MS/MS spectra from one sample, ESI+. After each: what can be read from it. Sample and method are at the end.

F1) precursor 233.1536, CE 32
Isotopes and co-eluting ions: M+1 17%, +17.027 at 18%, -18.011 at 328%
105.0699 97 C8H9+
117.0697 193 C9H9+
119.0856 88 C9H11+
121.0640 81 C8H9O+
131.0855 225 C10H11+
133.0653 109 C9H9O+
145.1017 150 C11H13+ (C4H8O2 lost)
149.0605 83 C9H9O2+ (C6H12 lost)
155.0379 112
161.1324 283 C12H17+ (C3H4O2 lost)
169.1010 91 C13H13+ (C2H8O2 lost)
173.0495 202
173.0970 245 C12H13O+ (C3H8O lost)
173.1335 273 C13H17+ (C2H4O2 lost)
187.1122 162 C13H15O+ (C2H6O lost)
187.1495 263
189.1265 128
201.0450 294
205.1593 79 C14H21O+ (CO lost)
215.1064 191
215.1447 194
233.1549 999 C15H21O2+ precursor
-> Ion formula C15H21O2+; adduct and structure open. Retention 12.2 min.

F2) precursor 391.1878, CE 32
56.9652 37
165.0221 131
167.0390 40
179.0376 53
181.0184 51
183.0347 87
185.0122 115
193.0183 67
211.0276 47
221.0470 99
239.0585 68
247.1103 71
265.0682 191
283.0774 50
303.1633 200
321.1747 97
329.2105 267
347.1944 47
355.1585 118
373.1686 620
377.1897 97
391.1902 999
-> Ion formula C20H32KO5+; adduct and structure open. Another ion of the same compound would help confirm this. Much of the strong signal is not assigned to this ion. The spectrum may be mixed. Retention 12.2 min.

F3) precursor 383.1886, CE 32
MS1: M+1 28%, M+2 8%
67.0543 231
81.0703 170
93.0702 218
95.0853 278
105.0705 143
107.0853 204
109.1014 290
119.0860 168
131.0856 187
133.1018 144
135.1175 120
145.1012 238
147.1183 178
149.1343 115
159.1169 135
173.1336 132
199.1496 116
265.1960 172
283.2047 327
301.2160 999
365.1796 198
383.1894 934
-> Low-mass fragments fit 159.1169 C12H15+, 145.1012 C11H13+, 135.1175 C10H15+, 133.1018 C10H13+, 131.0856 C10H11+, 119.0860 C9H11+, 109.1014 C8H13+, 107.0853 C8H11+, 105.0705 C8H9+, 95.0853 C7H11+, 93.0702 C7H9+, 81.0703 C6H9+, 67.0543 C5H7+. Retention 12.0 min.

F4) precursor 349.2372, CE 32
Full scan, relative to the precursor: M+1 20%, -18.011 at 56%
85.0286 318 C4H5O2+
131.0857 198 C10H11+
145.1009 187 C11H13+
159.1174 154 C12H15+
169.1005 205 C13H13+
173.0966 177 C12H13O+
183.1164 203 C14H15+
187.1122 161 C13H15O+
201.1283 156 C14H17O+
215.1438 158 C15H19O+
239.1817 189
245.1900 298 C17H25O+
253.1971 199
257.1906 260 C18H25O+ (C3H8O3 lost)
271.2066 362 C19H27O+ (C2H6O3 lost)
275.2012 226 C18H27O2+ (C3H6O2 lost)
281.1905 391 C20H25O+ (CH8O3 lost)
289.2164 277 C19H29O2+ (C2H4O2 lost)
299.2005 999 C20H27O2+ (CH6O2 lost)
313.2182 174
317.2112 502 C20H29O3+ (CH4O lost)
331.2273 739 C21H31O3+ (H2O lost)
-> [M+H-H2O]+ of C21H34O5; a weak lead is Prostaglandin E2 methyl ester, CCCCCC(O)C=CC1C(O)CC(=O)C1CC=CCCCC(=O)OC or something close to it. Retention 12.2 min.
Ranked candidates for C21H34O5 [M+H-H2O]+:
- Prostaglandin E2 methyl ester, CCCCCC(O)C=CC1C(O)CC(=O)C1CC=CCCCC(=O)OC (31%)
- CCCCCC(O)C=CC1C(O)CC2OC(=CCCCC(=O)OC)CC21 (4%)
- none of these (65%)

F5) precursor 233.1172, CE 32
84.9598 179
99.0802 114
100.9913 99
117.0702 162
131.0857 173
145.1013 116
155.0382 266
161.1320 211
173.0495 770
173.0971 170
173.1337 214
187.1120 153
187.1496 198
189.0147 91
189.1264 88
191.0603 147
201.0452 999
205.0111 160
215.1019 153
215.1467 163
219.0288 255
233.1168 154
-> Tentative composition C14H17O3+. Much of the strong signal is not assigned to this ion. The spectrum may be mixed. Retention 12.2 min.

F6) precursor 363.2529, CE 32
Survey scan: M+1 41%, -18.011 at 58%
85.0645 210 C5H9O+
105.0701 74 C8H9+
121.0636 60
131.0856 92 C10H11+
133.1009 61 C10H13+
157.1025 61
159.0824 100
159.1168 165 C12H15+
173.0964 63 C12H13O+
201.1267 118 C14H17O+
285.1814 289
299.2310 104
302.7681 103
313.1782 177
327.2332 999 C22H31O2+ (2 H2O lost)
331.1859 123
345.2424 758 C22H33O3+ (H2O lost)
359.0107 64
-> Tentative composition C22H35O4+. A better scan would help confirm this. Retention 11.9 min.

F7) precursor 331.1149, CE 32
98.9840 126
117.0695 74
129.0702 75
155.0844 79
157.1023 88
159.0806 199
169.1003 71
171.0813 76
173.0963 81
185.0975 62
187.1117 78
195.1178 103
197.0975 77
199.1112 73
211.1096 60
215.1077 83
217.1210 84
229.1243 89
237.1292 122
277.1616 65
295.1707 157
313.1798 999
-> Low-mass fragments fit 129.0702 C10H9+, 117.0695 C9H9+. The spectrum may be mixed. Retention 12.3 min.

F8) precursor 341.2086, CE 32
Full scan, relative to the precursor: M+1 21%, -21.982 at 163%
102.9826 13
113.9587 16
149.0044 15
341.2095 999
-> Ion formula C20H30NaO3+; adduct and structure open. Another ion of the same compound would help confirm this. Retention 12.0 min.

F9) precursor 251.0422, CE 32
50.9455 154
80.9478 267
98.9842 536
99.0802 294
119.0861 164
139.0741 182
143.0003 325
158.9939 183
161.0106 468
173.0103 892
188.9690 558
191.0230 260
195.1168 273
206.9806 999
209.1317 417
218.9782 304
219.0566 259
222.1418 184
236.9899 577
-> Low-mass fragments fit 99.0802 C6H11O+. The spectrum may be mixed. Retention 12.3 min.

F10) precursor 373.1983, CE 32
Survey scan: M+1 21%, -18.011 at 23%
93.2927 11
355.1872 51 C20H28NaO4+ (H2O lost)
373.1985 999 C20H30NaO5+ precursor
-> Ion formula C20H30NaO5+; adduct and structure open. A better scan would help confirm this. Retention 12.0 min.

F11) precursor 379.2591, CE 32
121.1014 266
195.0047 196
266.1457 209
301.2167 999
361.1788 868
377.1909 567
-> Tentative composition C21H35N2O4+. The spectrum may be mixed. Retention 11.9 min.

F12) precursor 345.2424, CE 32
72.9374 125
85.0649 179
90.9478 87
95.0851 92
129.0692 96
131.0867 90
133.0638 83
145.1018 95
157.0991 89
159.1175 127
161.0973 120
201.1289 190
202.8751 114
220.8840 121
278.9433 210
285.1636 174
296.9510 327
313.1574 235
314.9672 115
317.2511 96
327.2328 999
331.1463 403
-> Ion formula C22H33O3+; adduct and structure open. The spectrum may be mixed. Retention 11.9 min.

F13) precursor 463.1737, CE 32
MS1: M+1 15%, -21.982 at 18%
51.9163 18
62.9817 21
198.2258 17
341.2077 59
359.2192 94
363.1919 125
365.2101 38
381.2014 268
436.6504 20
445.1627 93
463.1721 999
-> Formula candidates: C19H31N2O9S+ (score 0.11, explains 70%). Neutral losses: H2O to 445.1627. Retention 12.0 min.

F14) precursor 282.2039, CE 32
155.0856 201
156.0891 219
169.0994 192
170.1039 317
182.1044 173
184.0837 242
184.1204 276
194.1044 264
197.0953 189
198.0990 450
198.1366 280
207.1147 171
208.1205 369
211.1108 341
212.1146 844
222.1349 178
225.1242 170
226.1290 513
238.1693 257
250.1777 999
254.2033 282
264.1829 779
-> Neutral losses: CH4O to 250.1777. Low-mass fragments fit 170.1039 C6H12N5O+. The spectrum may be mixed. Retention 12.2 min.

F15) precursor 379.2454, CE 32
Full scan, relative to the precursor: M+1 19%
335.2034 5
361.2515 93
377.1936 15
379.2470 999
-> Tentative composition C20H36NaO5+. A better scan would help confirm this. Retention 12.0 min.

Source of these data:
Organism or sample type: Homo sapiens
Instrument: Thermo Q Exactive HF-X Orbitrap
Sample metadata: clinical group: normal semen quality; material: seminal plasma; birth outcome: Live birth; seminal quality: NSQ
Study: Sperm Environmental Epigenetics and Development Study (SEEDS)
